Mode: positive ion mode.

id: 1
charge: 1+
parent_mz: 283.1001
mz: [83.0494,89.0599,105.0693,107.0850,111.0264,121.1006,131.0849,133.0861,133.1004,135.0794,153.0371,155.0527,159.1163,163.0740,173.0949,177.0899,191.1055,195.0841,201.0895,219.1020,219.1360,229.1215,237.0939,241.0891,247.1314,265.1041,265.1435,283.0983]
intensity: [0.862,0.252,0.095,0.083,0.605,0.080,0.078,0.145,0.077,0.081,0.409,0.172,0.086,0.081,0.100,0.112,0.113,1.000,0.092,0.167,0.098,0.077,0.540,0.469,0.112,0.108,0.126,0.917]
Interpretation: Mass differences fit C2H2O to 241.0891, CH2O2 to 237.0939. Formula candidates: C14H19O4S+ (67% of fragment height). If right, neutral C14H18O4S, [M+H]+. If C14H19O4S+: fragments: 241.0891 C12H17O3S+, 237.0939 C13H17O2S+, 219.1020 C13H15O3+, 195.0841 C11H15OS+, 159.1163 C12H15+, 155.0527 C8H11OS+, 153.0371 C8H9OS+, 133.1004 C10H13+, 131.0849 C10H11+, 121.1006 C9H13+, 111.0264 C6H7S+, 107.0850 C8H11+, 105.0693 C8H9+, 83.0494 C5H7O+. Eluted at 4.6 min.

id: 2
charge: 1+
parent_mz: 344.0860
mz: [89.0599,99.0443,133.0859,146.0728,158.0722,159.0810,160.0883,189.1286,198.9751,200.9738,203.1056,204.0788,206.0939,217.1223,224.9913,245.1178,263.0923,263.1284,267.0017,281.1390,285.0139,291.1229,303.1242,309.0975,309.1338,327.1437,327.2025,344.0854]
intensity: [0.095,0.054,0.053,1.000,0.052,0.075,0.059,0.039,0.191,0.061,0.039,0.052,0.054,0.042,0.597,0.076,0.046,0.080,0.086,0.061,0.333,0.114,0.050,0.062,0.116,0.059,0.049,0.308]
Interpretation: Tentative composition C15H23BrNO3+. (p = 0.51). Eluted at 4.6 min.
Peak assignments: m/z 99.0443 C5H7O2+; m/z 146.0728 C10H10O+•; m/z 159.0810 C11H11O+; m/z 198.9751 C8H8BrO+; m/z 217.1223 C14H17O2+; m/z 224.9913 C10H10BrO+; m/z 267.0017 C12H12BrO2+ loss of C3H11NO; m/z 344.0854 C15H23BrNO3+ (precursor)

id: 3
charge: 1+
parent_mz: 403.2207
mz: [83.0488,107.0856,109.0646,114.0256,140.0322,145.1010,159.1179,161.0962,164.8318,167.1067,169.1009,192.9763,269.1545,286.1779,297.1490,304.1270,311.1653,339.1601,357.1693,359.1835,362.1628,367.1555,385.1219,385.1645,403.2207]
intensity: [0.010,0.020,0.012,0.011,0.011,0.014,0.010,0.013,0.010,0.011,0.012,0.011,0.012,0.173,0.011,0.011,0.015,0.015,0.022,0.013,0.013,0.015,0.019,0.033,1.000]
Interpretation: Small ions: 169.1009 C13H13+, 145.1010 C11H13+, 109.0646 C7H9O+, 107.0856 C8H11+, 83.0488 C5H7O+. Eluted at 5.4 min.

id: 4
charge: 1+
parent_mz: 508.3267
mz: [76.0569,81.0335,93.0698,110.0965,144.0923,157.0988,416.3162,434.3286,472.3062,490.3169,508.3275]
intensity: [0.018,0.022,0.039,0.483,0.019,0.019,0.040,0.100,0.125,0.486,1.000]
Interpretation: Likely formula C28H45NO7 ([M+H]+, ion C28H46NO7+). (p = 0.88). Eluted at 6.4 min.
Peak assignments: m/z 81.0335 C5H5O+; m/z 93.0698 C7H9+; m/z 110.0965 C7H12N+; m/z 416.3162 C26H42NO3+ loss of C2H4O4; m/z 472.3062 C28H42NO5+ loss of 2 H2O; m/z 490.3169 C28H44NO6+ loss of H2O; m/z 508.3275 C28H46NO7+ (precursor)

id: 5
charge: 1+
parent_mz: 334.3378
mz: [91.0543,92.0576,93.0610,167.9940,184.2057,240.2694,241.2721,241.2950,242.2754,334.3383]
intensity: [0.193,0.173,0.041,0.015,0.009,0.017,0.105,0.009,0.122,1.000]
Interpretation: Tentative composition C23H42N+. The selected precursor is its M+2 isotope peak. Eluted at 9.8 min.

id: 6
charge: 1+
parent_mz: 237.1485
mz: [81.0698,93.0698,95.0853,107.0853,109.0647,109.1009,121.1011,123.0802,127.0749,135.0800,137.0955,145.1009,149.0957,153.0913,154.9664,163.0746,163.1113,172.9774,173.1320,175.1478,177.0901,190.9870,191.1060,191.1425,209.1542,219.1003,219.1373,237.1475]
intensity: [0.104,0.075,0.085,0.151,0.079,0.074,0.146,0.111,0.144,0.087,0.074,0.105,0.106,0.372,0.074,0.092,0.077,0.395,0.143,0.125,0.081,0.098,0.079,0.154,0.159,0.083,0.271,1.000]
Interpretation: The ion is C14H21O3+. (p = 1.00). Eluted at 10.0 min.
Peak assignments: m/z 81.0698 C6H9+; m/z 93.0698 C7H9+; m/z 95.0853 C7H11+; m/z 107.0853 C8H11+; m/z 109.0647 C7H9O+; m/z 109.1009 C8H13+; m/z 121.1011 C9H13+; m/z 123.0802 C8H11O+; m/z 127.0749 C7H11O2+; m/z 135.0800 C9H11O+; m/z 137.0955 C9H13O+; m/z 145.1009 C11H13+ loss of C3H8O3; m/z 149.0957 C10H13O+ loss of C4H8O2; m/z 153.0913 C9H13O2+ loss of C5H8O; m/z 163.0746 C10H11O2+ loss of C4H10O; m/z 163.1113 C11H15O+ loss of C3H6O2; m/z 173.1320 C13H17+ loss of CH2O2 + H2O; m/z 175.1478 C13H19+ loss of CH2O3; m/z 191.1060 C12H15O2+ loss of C2H6O; m/z 191.1425 C13H19O+ loss of CH2O2; m/z 209.1542 C13H21O2+ loss of CO; m/z 219.1373 C14H19O2+ loss of H2O; m/z 237.1475 C14H21O3+ (precursor)

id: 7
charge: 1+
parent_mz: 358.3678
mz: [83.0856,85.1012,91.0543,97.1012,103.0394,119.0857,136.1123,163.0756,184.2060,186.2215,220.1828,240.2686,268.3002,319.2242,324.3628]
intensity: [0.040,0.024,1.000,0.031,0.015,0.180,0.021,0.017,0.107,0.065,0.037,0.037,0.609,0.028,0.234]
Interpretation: Tentative composition C22H48NO2+. Eluted at 10.3 min.

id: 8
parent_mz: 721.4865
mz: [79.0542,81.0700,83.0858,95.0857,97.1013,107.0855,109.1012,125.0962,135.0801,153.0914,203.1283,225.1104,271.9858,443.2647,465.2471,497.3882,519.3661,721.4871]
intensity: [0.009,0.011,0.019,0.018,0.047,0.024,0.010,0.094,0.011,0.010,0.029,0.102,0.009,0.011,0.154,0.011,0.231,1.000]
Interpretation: Tentative composition C39H70NaO10+. The call may need more than this one scan. (p = 0.61). Eluted at 11.0 min.
Peak assignments: m/z 81.0700 C6H9+; m/z 83.0858 C6H11+; m/z 95.0857 C7H11+; m/z 97.1013 C7H13+; m/z 107.0855 C8H11+; m/z 109.1012 C8H13+; m/z 125.0962 C8H13O+; m/z 135.0801 C9H11O+; m/z 153.0914 C9H13O2+; m/z 203.1283 C10H19O4+; m/z 225.1104 C10H18NaO4+; m/z 443.2647 C23H39O8+; m/z 465.2471 C23H38NaO8+; m/z 519.3661 C29H52NaO6+; m/z 721.4871 C39H70NaO10+ (precursor)

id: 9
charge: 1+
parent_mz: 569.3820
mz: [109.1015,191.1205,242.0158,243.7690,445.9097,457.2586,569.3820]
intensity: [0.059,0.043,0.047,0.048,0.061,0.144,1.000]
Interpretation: The ion is C33H54NaO6+. Another ion of the same compound would help confirm this. Eluted at 11.1 min.

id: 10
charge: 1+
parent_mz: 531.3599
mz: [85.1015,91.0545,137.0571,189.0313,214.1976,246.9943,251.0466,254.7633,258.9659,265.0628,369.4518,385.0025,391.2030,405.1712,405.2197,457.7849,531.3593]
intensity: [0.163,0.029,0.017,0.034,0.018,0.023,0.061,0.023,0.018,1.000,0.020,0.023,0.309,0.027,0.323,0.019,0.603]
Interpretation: Formula candidates: C32H52O4P+ (74% of fragment height). If right, neutral C32H51O4P, [M+H]+. If C32H52O4P+: fragments: 405.2197 C23H34O4P+, 391.2030 C22H32O4P+, 265.0628 C13H14O4P+, 251.0466 C12H12O4P+, 85.1015 C6H13+. Eluted at 11.2 min.

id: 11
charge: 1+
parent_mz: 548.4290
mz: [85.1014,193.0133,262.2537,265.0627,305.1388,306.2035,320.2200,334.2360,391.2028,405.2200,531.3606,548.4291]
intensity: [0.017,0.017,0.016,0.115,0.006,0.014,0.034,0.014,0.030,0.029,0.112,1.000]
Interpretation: The ion is C31H59NNaO5+. Another ion of the same compound would help confirm this. Eluted at 11.3 min.

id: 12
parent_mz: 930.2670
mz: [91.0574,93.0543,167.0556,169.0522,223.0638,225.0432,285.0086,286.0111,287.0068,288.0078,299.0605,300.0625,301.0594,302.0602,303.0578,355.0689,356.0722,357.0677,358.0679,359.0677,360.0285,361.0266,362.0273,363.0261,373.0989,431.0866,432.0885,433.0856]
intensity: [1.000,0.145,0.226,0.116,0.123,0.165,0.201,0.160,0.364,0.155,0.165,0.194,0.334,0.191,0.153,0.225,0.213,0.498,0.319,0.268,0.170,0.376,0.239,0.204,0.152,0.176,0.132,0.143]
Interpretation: Small ions: 93.0543 C3H9O3+. Eluted at 11.4 min.

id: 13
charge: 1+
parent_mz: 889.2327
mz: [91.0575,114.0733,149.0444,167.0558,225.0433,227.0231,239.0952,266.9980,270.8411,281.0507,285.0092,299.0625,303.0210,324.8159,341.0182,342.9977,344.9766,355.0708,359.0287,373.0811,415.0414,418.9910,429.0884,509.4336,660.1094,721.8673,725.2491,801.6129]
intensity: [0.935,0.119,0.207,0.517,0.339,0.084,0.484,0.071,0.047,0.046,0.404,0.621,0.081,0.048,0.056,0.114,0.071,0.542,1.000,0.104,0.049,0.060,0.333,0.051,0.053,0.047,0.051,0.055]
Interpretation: Reads as siloxane background ion. (p = 0.95). Eluted at 11.4 min.

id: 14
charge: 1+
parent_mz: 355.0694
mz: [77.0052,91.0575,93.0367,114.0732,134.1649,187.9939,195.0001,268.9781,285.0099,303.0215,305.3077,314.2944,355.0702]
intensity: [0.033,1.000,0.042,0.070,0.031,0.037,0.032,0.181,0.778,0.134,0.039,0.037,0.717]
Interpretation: Reads as siloxane background ion. (p = 0.95). Eluted at 12.3 min.

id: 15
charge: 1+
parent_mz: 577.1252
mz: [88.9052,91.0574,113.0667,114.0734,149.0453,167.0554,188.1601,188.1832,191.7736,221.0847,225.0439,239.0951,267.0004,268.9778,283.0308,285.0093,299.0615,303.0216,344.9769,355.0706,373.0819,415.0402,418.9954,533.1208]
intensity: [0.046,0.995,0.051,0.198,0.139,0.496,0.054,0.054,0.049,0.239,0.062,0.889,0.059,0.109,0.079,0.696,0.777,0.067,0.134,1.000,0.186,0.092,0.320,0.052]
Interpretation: Reads as siloxane background ion. (p = 0.95). Eluted at 12.3 min.

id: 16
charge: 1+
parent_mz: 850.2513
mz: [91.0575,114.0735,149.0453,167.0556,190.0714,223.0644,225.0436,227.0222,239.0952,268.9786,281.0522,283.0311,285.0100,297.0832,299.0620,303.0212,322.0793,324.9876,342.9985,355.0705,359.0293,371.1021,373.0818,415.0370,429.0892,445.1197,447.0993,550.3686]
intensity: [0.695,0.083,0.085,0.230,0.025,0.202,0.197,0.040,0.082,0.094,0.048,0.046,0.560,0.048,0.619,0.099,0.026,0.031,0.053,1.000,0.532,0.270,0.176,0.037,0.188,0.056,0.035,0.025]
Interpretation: Reads as siloxane background ion. (p = 0.95). Eluted at 12.9 min.

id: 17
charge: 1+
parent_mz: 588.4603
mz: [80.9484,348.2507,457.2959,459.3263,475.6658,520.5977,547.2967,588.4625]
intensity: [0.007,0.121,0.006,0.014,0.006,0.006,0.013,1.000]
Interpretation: Tentative composition C34H63NNaO5+. (p = 0.51). Eluted at 13.0 min.
Ranked candidates for C34H63NO5 [M+Na]+: CC(C)CCCCCCCC=CCCC(=O)OC(CCCCCCCCCCCC(C)C)CC(=O)NCC(=O)O, p=0.20; not listed, p=0.80
Peak assignments: m/z 348.2507 C19H35NNaO3+; m/z 588.4625 C34H63NNaO5+ (precursor)

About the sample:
Source given for the study: environmental samples
Acquired on: Q Exactive
Material: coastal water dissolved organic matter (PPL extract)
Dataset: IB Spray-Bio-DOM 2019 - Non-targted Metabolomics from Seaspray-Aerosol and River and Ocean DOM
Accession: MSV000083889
